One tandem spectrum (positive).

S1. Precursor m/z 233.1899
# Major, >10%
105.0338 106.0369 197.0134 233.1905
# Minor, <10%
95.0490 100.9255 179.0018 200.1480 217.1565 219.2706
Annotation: Tentative composition C16H25O+. It comes off at 329 s.

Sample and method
Source: Homo sapiens
Acquired on: Q Exactive
Study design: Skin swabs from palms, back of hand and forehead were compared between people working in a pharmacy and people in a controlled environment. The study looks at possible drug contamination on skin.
Sample metadata: material: skin swab
Study: Pharm vs Control Skin study
Tags: Skin, Metabolomics, Drugs
MassIVE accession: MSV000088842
